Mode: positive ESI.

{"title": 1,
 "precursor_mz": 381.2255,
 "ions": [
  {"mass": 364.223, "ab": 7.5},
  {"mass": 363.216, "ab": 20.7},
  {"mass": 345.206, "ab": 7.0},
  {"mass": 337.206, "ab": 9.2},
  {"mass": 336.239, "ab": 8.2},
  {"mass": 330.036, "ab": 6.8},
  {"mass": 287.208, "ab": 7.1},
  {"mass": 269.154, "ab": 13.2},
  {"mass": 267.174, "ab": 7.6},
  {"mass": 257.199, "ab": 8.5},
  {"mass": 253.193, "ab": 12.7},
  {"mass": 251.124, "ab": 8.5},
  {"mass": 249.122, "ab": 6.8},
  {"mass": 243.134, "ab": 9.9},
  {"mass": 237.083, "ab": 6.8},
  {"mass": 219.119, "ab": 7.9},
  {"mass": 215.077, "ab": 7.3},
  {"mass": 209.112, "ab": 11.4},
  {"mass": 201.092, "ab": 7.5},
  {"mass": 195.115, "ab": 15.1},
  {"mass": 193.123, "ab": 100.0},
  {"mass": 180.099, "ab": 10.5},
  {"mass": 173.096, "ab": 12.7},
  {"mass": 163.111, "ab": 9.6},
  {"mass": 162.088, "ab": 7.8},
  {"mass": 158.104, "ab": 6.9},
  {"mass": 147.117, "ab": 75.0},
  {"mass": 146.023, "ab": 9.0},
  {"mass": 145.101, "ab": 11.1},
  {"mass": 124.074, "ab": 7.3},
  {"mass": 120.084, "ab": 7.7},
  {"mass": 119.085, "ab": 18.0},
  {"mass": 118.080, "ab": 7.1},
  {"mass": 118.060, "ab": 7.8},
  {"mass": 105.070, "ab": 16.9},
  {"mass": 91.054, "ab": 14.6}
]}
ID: Mass differences fit H2O to 363.216. By mass alone: 147.117 C11H15+, 145.101 C11H13+, 105.070 C8H9+, 91.054 C7H7+. No formula scored well. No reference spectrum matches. Observed at 3.4 min.

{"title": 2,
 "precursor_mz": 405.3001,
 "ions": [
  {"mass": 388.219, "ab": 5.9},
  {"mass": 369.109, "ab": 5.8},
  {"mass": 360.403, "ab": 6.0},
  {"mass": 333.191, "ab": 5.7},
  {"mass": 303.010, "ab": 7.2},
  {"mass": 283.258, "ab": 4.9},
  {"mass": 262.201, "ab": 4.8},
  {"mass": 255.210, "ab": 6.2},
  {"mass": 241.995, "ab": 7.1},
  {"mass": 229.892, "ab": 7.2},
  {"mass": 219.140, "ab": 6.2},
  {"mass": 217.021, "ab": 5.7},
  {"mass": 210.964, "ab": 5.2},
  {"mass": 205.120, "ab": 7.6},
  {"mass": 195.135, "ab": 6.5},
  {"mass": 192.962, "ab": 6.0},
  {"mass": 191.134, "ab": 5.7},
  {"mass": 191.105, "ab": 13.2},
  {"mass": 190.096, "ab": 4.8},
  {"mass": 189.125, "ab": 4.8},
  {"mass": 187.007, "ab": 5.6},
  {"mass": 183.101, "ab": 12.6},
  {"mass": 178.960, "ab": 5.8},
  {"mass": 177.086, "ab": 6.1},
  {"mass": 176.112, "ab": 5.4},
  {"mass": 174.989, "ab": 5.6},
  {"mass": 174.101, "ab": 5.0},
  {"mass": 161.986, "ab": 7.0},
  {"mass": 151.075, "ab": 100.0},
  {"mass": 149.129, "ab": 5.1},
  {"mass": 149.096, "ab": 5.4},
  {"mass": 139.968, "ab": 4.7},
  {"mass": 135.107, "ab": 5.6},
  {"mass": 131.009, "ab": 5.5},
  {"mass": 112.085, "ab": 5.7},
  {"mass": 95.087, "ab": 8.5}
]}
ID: Tentative composition C25H41O4+. (p = 0.80). Observed at 7.5 min.
Fragment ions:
m/z 255.210 C19H27+
m/z 183.101 C10H15O3+
m/z 151.075 C9H11O2+
m/z 149.096 C10H13O+
Structure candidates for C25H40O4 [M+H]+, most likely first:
11'-Carboxy-gamma-chromanol, Cc1c(O)cc2c(c1C)OC(C)(CCCC(C)CCCC(C)CCC(=O)O)CC2 0.17
methyl 2,4-dimethoxy-6-pentadec-8-enylbenzoate, CCCCCCC=CCCCCCCCc1cc(OC)cc(OC)c1C(=O)OC 0.05
none of these 0.78

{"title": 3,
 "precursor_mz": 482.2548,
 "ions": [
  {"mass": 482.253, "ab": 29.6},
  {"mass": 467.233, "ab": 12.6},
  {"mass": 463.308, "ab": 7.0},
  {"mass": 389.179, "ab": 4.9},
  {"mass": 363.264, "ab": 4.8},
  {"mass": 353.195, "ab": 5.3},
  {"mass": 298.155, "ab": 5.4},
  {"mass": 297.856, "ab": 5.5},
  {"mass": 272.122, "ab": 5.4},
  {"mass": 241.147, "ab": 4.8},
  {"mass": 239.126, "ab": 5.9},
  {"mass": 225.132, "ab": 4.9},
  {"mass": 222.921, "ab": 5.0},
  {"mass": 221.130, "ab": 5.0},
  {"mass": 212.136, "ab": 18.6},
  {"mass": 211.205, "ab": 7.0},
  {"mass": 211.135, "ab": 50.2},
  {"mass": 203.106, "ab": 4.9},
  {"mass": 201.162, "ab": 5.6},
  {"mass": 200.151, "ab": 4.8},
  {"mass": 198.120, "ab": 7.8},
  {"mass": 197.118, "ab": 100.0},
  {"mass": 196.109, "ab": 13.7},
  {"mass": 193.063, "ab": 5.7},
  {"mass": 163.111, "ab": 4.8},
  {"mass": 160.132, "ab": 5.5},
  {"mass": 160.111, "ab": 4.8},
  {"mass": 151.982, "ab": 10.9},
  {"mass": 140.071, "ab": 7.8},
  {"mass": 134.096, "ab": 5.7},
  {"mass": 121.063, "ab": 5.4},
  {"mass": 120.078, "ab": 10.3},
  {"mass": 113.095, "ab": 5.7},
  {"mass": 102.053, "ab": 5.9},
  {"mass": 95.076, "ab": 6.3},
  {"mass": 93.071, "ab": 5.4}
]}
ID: By mass alone: 140.071 C7H10NO2+, 134.096 C9H12N+, 113.095 C7H13O+. No formula scored well. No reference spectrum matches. Observed at 6.3 min.

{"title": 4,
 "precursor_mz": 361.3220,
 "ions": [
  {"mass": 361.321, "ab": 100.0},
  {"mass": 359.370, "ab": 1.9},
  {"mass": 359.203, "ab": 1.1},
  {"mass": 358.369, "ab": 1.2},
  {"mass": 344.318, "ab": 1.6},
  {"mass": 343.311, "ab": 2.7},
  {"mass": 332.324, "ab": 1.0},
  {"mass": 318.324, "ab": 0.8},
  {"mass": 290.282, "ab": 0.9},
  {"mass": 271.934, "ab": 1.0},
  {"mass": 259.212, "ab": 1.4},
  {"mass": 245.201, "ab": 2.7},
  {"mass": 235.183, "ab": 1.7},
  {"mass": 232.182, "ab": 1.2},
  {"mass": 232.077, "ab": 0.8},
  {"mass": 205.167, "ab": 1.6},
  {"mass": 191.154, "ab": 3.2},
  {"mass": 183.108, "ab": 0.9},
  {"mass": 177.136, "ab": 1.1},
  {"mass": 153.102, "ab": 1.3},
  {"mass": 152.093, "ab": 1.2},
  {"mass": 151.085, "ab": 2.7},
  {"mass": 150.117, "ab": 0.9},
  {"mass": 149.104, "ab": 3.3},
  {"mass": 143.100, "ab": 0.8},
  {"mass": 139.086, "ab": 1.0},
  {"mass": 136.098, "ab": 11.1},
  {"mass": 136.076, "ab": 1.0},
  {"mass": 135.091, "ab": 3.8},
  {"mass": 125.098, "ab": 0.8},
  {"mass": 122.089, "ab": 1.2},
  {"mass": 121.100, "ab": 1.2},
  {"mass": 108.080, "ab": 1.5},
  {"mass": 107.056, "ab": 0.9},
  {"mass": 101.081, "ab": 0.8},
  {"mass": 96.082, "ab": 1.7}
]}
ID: Mass differences fit H2O to 343.311. By mass alone: 153.102 C8H13N2O+, 152.093 C6H10N5+, 136.076 C8H10NO+. No formula scored well. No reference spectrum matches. Observed at 7.0 min.

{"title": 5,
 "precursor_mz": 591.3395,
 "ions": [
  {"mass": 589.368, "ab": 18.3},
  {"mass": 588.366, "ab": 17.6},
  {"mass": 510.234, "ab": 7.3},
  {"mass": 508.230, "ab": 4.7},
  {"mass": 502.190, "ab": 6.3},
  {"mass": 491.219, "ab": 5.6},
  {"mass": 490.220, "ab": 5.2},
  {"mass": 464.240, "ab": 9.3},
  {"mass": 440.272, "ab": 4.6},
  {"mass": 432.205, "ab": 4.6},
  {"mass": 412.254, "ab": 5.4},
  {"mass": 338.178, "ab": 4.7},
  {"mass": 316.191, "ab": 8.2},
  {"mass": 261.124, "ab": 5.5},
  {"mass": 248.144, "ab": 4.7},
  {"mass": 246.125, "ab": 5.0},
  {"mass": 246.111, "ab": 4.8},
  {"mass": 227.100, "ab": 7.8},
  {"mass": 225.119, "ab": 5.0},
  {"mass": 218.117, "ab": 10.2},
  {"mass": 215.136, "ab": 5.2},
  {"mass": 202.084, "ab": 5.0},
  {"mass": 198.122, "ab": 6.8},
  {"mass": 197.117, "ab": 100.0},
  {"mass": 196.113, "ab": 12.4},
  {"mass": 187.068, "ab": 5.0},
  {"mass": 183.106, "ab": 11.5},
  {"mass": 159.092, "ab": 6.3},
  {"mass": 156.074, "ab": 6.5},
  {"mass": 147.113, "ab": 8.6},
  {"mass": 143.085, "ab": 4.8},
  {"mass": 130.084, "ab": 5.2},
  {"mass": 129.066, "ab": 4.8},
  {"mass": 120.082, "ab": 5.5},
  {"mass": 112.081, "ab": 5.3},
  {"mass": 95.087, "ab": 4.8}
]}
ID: By mass alone: 159.092 C10H11N2+, 147.113 C6H15N2O2+. No formula scored well. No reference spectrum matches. Observed at 3.6 min.

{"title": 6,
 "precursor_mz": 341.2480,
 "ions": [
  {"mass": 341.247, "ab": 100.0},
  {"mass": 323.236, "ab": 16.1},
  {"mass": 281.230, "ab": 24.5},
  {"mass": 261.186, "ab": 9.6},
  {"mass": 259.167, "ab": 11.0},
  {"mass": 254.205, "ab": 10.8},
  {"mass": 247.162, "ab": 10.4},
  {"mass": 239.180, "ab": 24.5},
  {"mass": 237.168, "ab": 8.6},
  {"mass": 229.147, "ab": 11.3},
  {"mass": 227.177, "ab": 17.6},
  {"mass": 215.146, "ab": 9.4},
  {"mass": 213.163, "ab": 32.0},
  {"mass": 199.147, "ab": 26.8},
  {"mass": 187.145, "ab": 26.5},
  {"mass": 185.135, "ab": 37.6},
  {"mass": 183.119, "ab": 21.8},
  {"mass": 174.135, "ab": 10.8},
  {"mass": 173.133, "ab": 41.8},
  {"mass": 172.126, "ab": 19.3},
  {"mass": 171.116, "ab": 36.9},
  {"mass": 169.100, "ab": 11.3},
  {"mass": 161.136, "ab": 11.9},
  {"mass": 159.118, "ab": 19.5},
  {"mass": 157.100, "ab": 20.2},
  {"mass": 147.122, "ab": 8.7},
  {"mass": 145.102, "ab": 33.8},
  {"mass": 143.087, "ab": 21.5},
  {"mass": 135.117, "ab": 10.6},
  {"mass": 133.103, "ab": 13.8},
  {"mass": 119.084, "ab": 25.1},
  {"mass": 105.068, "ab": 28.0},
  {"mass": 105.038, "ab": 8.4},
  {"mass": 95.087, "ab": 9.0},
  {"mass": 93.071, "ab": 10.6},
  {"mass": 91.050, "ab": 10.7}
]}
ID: Ion formula C23H33O2+; adduct and structure open. A better scan would help confirm this. Observed at 4.9 min.

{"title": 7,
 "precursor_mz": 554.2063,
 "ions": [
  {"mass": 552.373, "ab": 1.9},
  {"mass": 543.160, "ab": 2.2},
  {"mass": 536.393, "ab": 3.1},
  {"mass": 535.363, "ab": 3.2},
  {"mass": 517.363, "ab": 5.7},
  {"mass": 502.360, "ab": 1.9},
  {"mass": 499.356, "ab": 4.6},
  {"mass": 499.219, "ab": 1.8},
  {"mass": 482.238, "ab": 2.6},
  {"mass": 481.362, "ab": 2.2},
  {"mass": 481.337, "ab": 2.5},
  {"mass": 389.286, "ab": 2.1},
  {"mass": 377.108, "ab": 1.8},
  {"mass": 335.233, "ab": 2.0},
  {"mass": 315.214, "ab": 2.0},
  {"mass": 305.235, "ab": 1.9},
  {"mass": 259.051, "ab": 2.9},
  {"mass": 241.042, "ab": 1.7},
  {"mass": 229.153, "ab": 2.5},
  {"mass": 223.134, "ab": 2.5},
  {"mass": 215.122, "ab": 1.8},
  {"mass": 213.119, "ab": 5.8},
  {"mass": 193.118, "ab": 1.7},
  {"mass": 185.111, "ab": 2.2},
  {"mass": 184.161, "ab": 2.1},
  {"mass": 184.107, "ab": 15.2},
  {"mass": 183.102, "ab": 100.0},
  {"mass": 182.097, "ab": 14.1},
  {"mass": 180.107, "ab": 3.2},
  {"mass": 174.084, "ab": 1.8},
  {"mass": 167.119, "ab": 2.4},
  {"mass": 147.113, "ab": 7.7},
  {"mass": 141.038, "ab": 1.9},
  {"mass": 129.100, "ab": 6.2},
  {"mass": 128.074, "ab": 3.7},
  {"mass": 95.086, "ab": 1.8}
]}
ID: By mass alone: 147.113 C6H15N2O2+. No formula scored well. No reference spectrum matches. Observed at 3.2 min.

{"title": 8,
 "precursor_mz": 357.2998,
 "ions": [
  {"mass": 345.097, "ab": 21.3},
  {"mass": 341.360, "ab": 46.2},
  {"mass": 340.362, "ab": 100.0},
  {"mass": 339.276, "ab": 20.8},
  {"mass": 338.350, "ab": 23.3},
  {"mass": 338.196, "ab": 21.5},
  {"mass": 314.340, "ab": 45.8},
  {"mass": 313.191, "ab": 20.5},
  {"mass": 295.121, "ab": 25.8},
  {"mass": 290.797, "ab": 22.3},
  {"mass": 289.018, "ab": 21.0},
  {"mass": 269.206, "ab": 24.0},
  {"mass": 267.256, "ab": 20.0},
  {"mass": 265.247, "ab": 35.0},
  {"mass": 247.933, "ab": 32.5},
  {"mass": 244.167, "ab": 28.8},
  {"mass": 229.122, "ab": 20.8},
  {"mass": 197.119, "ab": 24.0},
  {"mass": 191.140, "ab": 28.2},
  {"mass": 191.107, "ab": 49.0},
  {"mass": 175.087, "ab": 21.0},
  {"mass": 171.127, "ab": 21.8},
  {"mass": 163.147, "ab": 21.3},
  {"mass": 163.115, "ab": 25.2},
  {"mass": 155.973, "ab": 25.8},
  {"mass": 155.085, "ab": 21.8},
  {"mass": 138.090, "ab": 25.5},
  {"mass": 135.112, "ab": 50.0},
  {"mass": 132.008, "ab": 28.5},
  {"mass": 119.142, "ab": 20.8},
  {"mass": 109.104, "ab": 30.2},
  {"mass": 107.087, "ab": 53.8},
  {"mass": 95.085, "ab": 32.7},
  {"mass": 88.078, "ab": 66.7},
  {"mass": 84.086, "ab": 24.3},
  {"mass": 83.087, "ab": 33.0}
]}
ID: Tentative composition C21H41O4+. Some main peaks are unassigned, so the spectrum may be mixed. Observed at 6.9 min.

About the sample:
Sample origin: Mus musculus
MS platform: impact
Sample metadata: method: C18 RP-UHPLC, Bruker Maxis Impact, positive ESI; extract: methanol-water (1:1); health: healthy; material: caecum tissue
Data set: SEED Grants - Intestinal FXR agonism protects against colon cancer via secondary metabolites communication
Keywords: SEED Grants, Mouse, GNPS, Metabolomics
